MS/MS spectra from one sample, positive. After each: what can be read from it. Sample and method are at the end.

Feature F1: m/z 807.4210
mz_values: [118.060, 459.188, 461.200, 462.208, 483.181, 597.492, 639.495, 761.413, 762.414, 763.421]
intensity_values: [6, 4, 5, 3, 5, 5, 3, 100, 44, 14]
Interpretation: Best ion formula, uncertain: C44H55N8O7+. Confidence 0.60. Observed at 8.2 min.
Peak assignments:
- 761.413 C43H53N8O5+

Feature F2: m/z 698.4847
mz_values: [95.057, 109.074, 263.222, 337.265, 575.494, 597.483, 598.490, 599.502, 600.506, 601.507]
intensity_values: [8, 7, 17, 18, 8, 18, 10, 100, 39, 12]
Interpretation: Probably PA 36:4, C39H69O8P, as [M+H]+. The selected precursor is its M+1 isotope peak. Confidence 0.85. Observed at 8.3 min.

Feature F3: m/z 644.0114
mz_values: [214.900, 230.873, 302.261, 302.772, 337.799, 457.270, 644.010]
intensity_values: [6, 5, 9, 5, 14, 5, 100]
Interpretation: Reads as inorganic or metal-containing ion. Confidence 0.65. Observed at 9.5 min.

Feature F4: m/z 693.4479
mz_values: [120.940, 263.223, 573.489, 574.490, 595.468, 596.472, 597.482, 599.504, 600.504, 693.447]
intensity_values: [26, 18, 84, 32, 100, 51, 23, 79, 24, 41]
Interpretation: C37H67NaO8P+; most likely C37H67O8P as [M+Na]+. No structure assigned. Observed at 8.4 min.

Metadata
Species: Aureoboletus mirabilis
Mass spectrometer: impact HD
Extract: methanol
Setting: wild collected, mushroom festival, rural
Material: mushroom fruiting body tissue
Title: Mount Pisgah Mushrooms 2019 Samples
Accession: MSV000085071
